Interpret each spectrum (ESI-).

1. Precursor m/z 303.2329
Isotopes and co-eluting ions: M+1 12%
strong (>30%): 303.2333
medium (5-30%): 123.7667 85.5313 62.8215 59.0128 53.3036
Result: Composition C20H31O2-; not identified further. This scan alone may not settle the call. RT 665 s. Energy setting: 40.

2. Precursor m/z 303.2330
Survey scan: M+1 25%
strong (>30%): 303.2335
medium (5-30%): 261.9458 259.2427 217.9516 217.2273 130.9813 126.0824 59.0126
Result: Best ion formula, uncertain: C20H31O2-. RT 647 s. Energy setting: 40.

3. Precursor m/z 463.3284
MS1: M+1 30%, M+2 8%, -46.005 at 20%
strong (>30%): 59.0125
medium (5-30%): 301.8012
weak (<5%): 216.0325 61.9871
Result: Best ion formula, uncertain: C24H47O8-. This scan alone may not settle the call. RT 645 s. Energy setting: 40.

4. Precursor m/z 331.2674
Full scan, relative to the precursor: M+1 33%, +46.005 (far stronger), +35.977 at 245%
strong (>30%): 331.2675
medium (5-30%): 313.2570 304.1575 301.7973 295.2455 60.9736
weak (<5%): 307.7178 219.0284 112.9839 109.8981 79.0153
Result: Mass differences fit H2O to 313.2570, 2 H2O to 295.2455. Formula: undetermined. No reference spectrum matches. RT 669 s. Energy setting: 40.

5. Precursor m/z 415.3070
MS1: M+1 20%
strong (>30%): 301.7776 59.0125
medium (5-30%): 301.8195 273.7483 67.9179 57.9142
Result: Best ion formula, uncertain: C23H43O6-. This scan alone may not settle the call. Some main peaks are unassigned, so the spectrum may be mixed. RT 664 s. Energy setting: 40.

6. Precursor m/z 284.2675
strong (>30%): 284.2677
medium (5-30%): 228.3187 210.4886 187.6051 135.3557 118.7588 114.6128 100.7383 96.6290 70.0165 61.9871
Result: Best ion formula, uncertain: C18H35O2-. The selected precursor is its M+1 isotope peak. RT 648 s. Energy setting: 40.

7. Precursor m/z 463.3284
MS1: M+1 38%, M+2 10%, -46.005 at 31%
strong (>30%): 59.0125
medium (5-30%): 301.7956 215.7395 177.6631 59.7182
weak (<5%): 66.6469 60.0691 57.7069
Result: Best ion formula, uncertain: C24H47O8-. This scan alone may not settle the call. RT 662 s. Energy setting: 40.

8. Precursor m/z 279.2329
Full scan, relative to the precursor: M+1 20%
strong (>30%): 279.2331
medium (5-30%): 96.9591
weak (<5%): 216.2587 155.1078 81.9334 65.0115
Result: Best ion formula, uncertain: C18H31O2-. RT 670 s. Energy setting: 40.

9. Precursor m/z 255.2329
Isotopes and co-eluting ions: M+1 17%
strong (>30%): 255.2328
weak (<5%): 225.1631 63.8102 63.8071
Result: Best ion formula, uncertain: C16H31O2-. This scan alone may not settle the call. RT 667 s. Energy setting: 40.

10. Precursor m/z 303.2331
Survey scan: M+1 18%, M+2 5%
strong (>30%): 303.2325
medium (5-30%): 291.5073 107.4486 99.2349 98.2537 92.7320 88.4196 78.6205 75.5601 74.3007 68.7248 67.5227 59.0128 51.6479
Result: Composition C20H31O2-; not identified further. This scan alone may not settle the call. RT 652 s. Energy setting: 40.

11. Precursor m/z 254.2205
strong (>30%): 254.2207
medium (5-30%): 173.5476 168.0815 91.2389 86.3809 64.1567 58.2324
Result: Best ion formula, uncertain: C16H29O2-. The selected precursor is its M+1 isotope peak. RT 661 s. Energy setting: 40.

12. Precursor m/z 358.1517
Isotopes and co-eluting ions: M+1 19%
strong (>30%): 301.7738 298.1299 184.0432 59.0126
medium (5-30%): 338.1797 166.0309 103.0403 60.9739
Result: Best ion formula, uncertain: C16H24NO8-. RT 644 s. Energy setting: 40.

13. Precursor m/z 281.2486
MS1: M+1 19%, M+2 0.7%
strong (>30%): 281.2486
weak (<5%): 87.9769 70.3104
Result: Best ion formula, uncertain: C18H33O2-. This scan alone may not settle the call. RT 649 s. Energy setting: 40.

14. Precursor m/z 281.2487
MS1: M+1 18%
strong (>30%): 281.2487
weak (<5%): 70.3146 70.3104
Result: Best ion formula, uncertain: C18H33O2-. This scan alone may not settle the call. RT 644 s. Energy setting: 40.

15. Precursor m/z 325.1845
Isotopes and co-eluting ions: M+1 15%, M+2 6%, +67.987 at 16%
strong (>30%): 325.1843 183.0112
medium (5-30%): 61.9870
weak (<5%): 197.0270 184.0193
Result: Composition C18H29O3S-; not identified further. This scan alone may not settle the call. Estimated probability 0.92. RT 669 s. Energy setting: 40.
Peak formulas, by exact mass: 325.1843 precursor; 197.0270 C9H9O3S-; 183.0112 C8H7O3S-

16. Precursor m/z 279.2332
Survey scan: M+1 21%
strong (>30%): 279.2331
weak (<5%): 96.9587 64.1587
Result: Best ion formula, uncertain: C18H31O2-. This scan alone may not settle the call. RT 657 s. Energy setting: 40.

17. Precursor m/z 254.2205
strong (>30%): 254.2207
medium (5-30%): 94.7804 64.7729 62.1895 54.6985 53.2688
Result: Best ion formula, uncertain: C16H29O2-. The selected precursor is its M+1 isotope peak. RT 652 s. Energy setting: 40.

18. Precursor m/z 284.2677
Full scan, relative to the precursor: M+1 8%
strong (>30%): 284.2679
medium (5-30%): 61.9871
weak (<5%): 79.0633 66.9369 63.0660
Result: Composition C18H35O2-; not identified further. The selected precursor is its M+1 isotope peak. RT 643 s. Energy setting: 40.

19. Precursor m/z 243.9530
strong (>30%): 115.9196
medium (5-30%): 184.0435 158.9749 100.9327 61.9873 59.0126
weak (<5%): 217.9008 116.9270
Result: Likely inorganic or metal-containing ion. Estimated probability 0.80. RT 669 s. Energy setting: 40.

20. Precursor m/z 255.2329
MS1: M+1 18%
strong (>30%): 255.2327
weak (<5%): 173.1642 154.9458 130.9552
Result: Best ion formula, uncertain: C16H31O2-. RT 646 s. Energy setting: 40.

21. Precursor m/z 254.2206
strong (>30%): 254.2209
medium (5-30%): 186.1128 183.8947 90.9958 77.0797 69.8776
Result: Best ion formula, uncertain: C16H29O2-. The selected precursor is its M+1 isotope peak. RT 647 s. Energy setting: 40.

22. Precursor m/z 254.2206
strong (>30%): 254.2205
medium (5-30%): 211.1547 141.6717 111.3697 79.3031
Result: Best ion formula, uncertain: C16H29O2-. The selected precursor is its M+1 isotope peak. RT 643 s. Energy setting: 40.

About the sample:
Instrument: Thermo Q Exactive HF hybrid Orbitrap
Study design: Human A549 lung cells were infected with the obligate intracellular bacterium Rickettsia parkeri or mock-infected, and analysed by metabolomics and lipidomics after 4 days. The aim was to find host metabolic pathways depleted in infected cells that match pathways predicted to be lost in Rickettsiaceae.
Run type: blank
Dataset: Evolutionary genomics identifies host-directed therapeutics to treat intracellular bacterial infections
